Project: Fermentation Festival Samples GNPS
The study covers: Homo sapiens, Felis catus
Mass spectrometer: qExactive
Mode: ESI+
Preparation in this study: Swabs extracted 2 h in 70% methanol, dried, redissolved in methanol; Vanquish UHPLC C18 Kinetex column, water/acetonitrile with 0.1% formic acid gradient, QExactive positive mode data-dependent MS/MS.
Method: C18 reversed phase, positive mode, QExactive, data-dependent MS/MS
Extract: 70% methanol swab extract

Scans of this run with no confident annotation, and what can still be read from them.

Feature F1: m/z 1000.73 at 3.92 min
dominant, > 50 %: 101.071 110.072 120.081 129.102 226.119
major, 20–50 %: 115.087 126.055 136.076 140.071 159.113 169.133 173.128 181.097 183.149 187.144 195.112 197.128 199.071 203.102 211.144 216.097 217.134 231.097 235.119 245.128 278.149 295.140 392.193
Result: Fragments with one fitting formula: 173.128 C8H17N2O2+, 169.133 C9H17N2O+, 159.113 C7H15N2O2+, 140.071 C7H10NO2+, 136.076 C8H10NO+, 129.102 C6H13N2O+, 126.055 C6H8NO2+, 120.081 C8H10N+, 115.087 C5H11N2O+, 101.071 C4H9N2O+. Commonly read as 136.076 (tyrosine immonium), 120.081 (phenylalanine immonium), though other structures fit.

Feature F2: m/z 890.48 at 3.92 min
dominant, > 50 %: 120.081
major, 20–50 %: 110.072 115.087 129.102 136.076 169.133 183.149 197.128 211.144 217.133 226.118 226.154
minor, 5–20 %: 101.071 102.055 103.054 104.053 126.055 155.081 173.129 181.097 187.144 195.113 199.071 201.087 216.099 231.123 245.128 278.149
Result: Fragments with one fitting formula: 173.129 C8H17N2O2+, 169.133 C9H17N2O+, 155.081 C7H11N2O2+, 136.076 C8H10NO+, 129.102 C6H13N2O+, 126.055 C6H8NO2+, 120.081 C8H10N+, 115.087 C5H11N2O+, 103.054 C8H7+, 102.055 C4H8NO2+, 101.071 C4H9N2O+. Commonly read as 136.076 (tyrosine immonium), 120.081 (phenylalanine immonium), though other structures fit.

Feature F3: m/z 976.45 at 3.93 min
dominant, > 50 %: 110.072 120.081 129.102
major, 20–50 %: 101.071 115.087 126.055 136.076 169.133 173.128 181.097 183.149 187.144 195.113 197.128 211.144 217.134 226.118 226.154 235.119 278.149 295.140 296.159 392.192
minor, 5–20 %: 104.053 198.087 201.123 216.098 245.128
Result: Fragments with one fitting formula: 173.128 C8H17N2O2+, 136.076 C8H10NO+, 129.102 C6H13N2O+, 126.055 C6H8NO2+, 120.081 C8H10N+, 115.087 C5H11N2O+, 101.071 C4H9N2O+. Commonly read as 136.076 (tyrosine immonium), 120.081 (phenylalanine immonium), though other structures fit.
